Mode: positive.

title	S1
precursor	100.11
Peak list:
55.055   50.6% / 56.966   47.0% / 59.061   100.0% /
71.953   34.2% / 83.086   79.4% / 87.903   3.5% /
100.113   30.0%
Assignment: No formula scored well. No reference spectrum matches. Observed at 541 s.

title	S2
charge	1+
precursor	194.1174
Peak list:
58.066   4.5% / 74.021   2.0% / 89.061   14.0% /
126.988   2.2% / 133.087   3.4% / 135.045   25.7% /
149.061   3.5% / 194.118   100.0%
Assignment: By mass alone: 133.087 C6H13O3+, 89.061 C4H9O2+. Often a marker: 89.061 (polyethylene glycol unit); isomers are possible. No formula scored well. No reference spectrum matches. Observed at 548 s.

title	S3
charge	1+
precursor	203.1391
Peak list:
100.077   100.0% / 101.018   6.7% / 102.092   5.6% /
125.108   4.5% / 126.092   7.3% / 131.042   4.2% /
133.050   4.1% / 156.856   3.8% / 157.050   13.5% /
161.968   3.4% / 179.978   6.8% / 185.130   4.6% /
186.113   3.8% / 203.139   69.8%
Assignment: By mass alone: 126.092 C7H12NO+, 102.092 C5H12NO+, 100.077 C5H10NO+. No formula scored well. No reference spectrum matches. Observed at 566 s.

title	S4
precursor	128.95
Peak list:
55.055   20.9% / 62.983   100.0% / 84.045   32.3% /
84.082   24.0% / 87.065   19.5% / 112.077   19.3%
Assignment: No formula scored well. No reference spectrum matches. Observed at 568 s.

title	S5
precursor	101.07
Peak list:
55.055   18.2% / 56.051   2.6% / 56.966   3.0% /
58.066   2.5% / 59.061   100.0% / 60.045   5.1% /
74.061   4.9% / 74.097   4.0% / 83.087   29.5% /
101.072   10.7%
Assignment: By mass alone: 60.045 C2H6NO+. No formula scored well. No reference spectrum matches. Observed at 574 s.

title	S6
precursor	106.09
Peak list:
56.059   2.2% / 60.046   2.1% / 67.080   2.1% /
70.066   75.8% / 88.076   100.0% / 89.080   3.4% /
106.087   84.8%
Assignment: No formula scored well. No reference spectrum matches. Observed at 594 s.

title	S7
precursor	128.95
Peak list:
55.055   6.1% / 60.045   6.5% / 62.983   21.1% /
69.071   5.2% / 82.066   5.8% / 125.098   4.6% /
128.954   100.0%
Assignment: No formula scored well. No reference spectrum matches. Observed at 607 s.

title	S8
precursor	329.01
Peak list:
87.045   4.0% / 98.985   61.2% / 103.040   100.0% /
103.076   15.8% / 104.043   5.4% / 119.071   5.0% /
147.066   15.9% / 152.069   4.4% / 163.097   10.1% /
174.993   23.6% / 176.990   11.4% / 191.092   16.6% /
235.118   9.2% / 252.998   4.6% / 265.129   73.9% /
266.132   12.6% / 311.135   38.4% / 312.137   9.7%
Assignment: Likely magnesium adduct ion: MgC18H8NO2Cl+. Observed at 610 s.

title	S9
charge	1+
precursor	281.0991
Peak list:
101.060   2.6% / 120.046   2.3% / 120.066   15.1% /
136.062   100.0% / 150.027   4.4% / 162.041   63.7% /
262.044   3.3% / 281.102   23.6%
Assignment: By mass alone: 120.066 C4H10NO3+. No formula scored well. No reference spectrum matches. Observed at 615 s.

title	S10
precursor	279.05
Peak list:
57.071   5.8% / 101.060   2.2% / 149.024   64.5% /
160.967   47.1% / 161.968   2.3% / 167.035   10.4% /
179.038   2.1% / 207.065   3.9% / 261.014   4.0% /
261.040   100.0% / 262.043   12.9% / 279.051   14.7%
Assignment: By mass alone: 57.071 C4H9+. No formula scored well. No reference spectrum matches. Observed at 615 s.

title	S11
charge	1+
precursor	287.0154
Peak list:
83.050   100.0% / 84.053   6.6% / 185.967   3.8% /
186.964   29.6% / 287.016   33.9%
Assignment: By mass alone: 83.050 C5H7O+. No formula scored well. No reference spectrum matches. Observed at 617 s.

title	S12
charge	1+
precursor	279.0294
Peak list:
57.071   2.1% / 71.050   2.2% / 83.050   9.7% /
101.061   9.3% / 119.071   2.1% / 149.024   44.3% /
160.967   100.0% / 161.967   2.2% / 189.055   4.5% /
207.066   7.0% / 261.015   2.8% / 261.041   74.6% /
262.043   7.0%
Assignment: By mass alone: 101.061 C5H9O2+, 83.050 C5H7O+. No formula scored well. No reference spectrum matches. Observed at 618 s.

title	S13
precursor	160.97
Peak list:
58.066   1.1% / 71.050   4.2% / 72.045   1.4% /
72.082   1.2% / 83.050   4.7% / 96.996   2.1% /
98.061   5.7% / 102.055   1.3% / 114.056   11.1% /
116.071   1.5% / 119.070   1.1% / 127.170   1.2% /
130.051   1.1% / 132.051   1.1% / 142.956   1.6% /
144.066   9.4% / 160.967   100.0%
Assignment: No formula scored well. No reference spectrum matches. Observed at 620 s.

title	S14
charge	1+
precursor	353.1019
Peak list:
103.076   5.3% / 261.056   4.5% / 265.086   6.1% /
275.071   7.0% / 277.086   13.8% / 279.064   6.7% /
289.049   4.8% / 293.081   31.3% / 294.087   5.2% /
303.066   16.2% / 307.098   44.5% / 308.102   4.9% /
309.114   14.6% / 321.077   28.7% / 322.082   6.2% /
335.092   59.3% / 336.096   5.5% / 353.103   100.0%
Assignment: By mass alone: 103.076 C5H11O2+. No formula scored well. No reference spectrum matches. Observed at 625 s.

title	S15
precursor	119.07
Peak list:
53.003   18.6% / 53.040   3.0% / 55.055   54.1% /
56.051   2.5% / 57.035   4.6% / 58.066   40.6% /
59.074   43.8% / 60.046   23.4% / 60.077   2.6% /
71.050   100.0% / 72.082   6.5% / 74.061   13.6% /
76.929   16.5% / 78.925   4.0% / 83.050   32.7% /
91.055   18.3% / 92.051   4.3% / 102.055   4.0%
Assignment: By mass alone: 74.061 C3H8NO+, 71.050 C4H7O+, 58.066 C3H8N+. No formula scored well. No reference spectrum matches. Observed at 627 s.

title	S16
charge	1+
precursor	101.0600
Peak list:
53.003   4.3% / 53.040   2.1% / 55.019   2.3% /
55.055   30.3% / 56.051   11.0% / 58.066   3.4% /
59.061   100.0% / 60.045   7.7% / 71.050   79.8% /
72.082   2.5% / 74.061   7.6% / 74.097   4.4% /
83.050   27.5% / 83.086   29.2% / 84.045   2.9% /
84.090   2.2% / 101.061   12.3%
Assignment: By mass alone: 83.050 C5H7O+, 71.050 C4H7O+, 60.045 C2H6NO+, 56.051 C3H6N+. No formula scored well. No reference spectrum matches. Observed at 627 s.

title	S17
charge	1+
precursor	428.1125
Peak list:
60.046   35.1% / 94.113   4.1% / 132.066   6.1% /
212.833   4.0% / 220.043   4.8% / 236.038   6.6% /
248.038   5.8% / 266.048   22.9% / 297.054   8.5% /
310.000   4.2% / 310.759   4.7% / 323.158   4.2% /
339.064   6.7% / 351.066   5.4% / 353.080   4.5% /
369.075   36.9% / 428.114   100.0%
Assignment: By mass alone: 132.066 C5H10NO3+. No formula scored well. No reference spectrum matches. Observed at 628 s.

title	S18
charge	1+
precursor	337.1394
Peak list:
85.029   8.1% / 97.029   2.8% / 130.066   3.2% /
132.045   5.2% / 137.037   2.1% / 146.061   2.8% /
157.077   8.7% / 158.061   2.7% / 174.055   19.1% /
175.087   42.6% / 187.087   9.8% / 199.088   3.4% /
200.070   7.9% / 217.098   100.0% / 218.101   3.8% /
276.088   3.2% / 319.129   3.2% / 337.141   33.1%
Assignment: By mass alone: 157.077 C10H9N2+, 85.029 C4H5O2+. No formula scored well. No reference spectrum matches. Observed at 628 s.

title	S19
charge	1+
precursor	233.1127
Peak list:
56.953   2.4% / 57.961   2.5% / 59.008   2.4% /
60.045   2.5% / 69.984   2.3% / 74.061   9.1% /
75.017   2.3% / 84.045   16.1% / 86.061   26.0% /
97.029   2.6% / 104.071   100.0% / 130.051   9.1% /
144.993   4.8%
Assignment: By mass alone: 130.051 C5H8NO3+, 104.071 C4H10NO2+, 86.061 C4H8NO+, 84.045 C4H6NO+, 74.061 C3H8NO+. Often a marker: 84.045 (glutamate or glutamine fragment); isomers are possible. No formula scored well. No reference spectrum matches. Observed at 628 s.

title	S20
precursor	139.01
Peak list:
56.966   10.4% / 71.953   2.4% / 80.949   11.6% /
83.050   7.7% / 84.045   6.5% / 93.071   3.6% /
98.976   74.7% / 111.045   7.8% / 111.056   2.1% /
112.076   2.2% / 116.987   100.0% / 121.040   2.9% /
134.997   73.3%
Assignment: Reads as inorganic or metal-containing ion. Observed at 633 s.

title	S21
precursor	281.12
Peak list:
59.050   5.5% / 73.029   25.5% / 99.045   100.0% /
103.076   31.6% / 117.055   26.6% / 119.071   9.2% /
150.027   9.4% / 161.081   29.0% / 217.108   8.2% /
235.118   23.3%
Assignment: By mass alone: 119.071 C5H11O3+, 117.055 C5H9O3+, 103.076 C5H11O2+, 99.045 C5H7O2+, 73.029 C3H5O2+, 59.050 C3H7O+. No formula scored well. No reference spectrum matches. Observed at 647 s.

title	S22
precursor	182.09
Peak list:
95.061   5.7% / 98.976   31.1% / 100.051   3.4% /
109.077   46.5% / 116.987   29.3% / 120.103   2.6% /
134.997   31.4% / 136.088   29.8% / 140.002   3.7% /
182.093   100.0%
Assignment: No formula scored well. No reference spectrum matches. Observed at 648 s.

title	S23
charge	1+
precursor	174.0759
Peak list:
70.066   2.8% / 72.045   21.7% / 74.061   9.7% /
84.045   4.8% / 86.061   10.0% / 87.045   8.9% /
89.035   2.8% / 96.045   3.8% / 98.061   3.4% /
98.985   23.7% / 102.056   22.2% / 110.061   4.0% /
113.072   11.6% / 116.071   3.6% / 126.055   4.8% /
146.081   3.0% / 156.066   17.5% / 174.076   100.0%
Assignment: By mass alone: 156.066 C7H10NO3+, 146.081 C6H12NO3+, 116.071 C5H10NO2+, 113.072 C5H9N2O+, 110.061 C6H8NO+, 102.056 C4H8NO2+, 98.061 C5H8NO+, 96.045 C5H6NO+, 87.045 C4H7O2+, 86.061 C4H8NO+, 84.045 C4H6NO+, 74.061 C3H8NO+, 72.045 C3H6NO+, 70.066 C4H8N+. Often a marker: 84.045 (glutamate or glutamine fragment); isomers are possible. No formula scored well. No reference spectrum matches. Observed at 664 s.

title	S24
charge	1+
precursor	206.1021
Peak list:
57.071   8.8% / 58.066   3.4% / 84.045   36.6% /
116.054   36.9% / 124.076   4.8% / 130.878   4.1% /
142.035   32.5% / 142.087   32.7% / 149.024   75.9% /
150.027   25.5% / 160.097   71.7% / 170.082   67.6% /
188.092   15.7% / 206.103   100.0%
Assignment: By mass alone: 160.097 C7H14NO3+, 84.045 C4H6NO+. Often a marker: 84.045 (glutamate or glutamine fragment); isomers are possible. No formula scored well. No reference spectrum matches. Observed at 664 s.

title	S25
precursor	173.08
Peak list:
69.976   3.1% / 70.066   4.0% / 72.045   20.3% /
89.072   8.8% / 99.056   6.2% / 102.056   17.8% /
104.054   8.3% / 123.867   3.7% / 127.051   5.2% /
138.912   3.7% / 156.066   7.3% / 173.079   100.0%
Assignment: By mass alone: 127.051 C5H7N2O2+, 102.056 C4H8NO2+, 99.056 C4H7N2O+, 70.066 C4H8N+. Often a marker: 70.066 (proline immonium); isomers are possible. No formula scored well. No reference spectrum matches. Observed at 675 s.

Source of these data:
Source: Bradyrhizobium
Acquired on: Q Exactive
Preparation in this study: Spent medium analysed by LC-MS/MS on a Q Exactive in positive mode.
Strain: URHA0013
Method: Q Exactive, positive mode, LC-MS/MS
Treatment: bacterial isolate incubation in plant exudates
Material: spent medium
Project: Avena isolates exudates uptake
MassIVE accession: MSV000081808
